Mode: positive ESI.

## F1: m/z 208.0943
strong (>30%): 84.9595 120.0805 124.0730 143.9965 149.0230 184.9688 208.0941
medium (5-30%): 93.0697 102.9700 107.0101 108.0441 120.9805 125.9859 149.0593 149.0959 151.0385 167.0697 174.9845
Tentative composition C9H15NNaO3+. This ion alone may not settle the call. Much of the strong signal is not assigned to this ion. RT = 16 s

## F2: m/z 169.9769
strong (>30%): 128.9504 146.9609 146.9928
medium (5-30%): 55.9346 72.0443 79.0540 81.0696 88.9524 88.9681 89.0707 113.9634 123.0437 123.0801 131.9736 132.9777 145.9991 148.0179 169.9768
Probably not a sample metabolite as such: iron adduct ion, FeC4H6N2O2+. Confidence 0.95. RT = 17 s

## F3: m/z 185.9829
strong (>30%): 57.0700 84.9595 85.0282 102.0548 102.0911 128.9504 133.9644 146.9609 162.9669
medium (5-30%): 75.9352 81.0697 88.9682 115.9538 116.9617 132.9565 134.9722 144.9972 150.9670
Reads as inorganic or metal-containing ion. Confidence 0.65. RT = 17 s

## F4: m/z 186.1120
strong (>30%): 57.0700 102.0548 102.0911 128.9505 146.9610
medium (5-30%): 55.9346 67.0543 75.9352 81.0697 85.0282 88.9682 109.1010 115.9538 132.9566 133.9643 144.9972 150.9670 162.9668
C9H16NO3+; most likely C9H15NO3 as [M+H]+. No structure assigned. Much of the strong signal is not assigned to this ion. RT = 19 s

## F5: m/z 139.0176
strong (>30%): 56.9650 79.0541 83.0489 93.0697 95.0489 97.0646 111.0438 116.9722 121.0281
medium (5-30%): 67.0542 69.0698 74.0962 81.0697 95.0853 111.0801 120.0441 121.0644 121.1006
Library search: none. No formula scored well. RT = 19 s

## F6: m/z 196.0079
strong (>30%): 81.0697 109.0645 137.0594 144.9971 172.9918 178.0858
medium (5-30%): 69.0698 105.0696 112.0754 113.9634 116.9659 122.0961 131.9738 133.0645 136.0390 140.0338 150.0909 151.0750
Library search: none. No formula scored well. RT = 20 s

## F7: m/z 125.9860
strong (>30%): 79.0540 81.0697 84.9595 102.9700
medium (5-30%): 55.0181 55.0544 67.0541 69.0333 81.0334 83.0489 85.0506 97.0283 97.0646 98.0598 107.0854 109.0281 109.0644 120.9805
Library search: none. No formula scored well. RT = 21 s

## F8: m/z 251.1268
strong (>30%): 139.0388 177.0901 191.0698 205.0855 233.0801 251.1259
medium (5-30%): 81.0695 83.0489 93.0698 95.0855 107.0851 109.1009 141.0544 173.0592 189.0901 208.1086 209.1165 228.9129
C14H19O4+; most likely C14H18O4 as [M+H]+. No structure assigned. Confidence 0.84. RT = 22 s.
Peak assignments: 251.1259 C14H19O4+ precursor; 209.1165 C12H17O3+ loss of C2H2O; 208.1086 C12H16O3+•; 205.0855 C12H13O3+ loss of C2H6O; 191.0698 C11H11O3+ loss of C3H8O; 189.0901 C12H13O2+ loss of C2H6O2; 177.0901 C11H13O2+ loss of C3H6O2; 173.0592 C11H9O2+ loss of C3H10O2; 141.0544 C7H9O3+; 139.0388 C7H7O3+; 109.1009 C8H13+; 107.0851 C8H11+; 95.0855 C7H11+; 93.0698 C7H9+; 83.0489 C5H7O+; 81.0695 C6H9+

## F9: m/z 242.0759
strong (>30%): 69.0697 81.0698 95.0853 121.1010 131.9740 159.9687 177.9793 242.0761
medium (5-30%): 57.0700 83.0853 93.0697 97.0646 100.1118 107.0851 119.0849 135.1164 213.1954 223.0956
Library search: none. No formula scored well. Low-mass fragments fit 57.0700 C4H9+. RT = 22 s

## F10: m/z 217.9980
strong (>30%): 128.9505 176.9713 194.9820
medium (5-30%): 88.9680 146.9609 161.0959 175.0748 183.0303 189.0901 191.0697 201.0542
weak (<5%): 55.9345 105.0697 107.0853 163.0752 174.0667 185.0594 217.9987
Probably not a sample metabolite as such: iron adduct ion, FeC5H10N2O4+. Confidence 0.75. RT = 23 s

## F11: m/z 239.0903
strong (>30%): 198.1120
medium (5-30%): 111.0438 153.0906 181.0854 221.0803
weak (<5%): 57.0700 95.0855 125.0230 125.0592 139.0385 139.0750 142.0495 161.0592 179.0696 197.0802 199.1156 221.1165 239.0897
C12H15O5+; most likely C12H14O5 as [M+H]+. No structure assigned. Much of the strong signal is not assigned to this ion. RT = 23 s

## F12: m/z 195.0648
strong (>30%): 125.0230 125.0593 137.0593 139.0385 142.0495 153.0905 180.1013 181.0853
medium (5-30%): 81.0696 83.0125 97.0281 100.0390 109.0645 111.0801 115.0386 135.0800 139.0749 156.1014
C10H11O4+; most likely C10H10O4 as [M+H]+. No structure assigned. Confidence 0.80. RT = 24 s.
Peak assignments: 139.0749 C8H11O2+ loss of C2O2; 139.0385 C7H7O3+ loss of C3H4O; 137.0593 C8H9O2+ loss of C2H2O2; 125.0593 C7H9O2+ loss of C3H2O2; 125.0230 C6H5O3+ loss of C4H6O; 115.0386 C5H7O3+ loss of C5H4O; 111.0801 C7H11O+ loss of C3O3; 109.0645 C7H9O+ loss of C3H2O3; 97.0281 C5H5O2+ loss of C5H6O2; 83.0125 C4H3O2+; 81.0696 C6H9+

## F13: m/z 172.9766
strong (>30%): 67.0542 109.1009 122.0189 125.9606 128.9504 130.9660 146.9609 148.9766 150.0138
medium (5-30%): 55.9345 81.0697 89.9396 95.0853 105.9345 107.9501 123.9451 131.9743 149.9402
Probably not a sample metabolite as such: iron adduct ion, FeC4H7NO3+. Confidence 0.94. RT = 25 s

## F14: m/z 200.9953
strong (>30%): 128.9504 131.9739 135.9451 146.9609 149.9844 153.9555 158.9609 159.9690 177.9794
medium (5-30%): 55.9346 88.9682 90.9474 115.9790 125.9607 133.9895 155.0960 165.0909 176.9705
Reads as inorganic or metal-containing ion. Confidence 0.80. RT = 25 s

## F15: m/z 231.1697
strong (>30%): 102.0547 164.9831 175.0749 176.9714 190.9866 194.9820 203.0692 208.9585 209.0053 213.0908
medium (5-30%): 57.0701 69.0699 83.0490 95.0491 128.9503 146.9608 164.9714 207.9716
The ion is C11H23N2O3+. A better scan would help confirm this. Much of the strong signal is not assigned to this ion. RT = 26 s

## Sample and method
MS platform: Q Exactive
Method: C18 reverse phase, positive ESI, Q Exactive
Run type: blank
Title: Chemical and Genetic Fungal Diversity
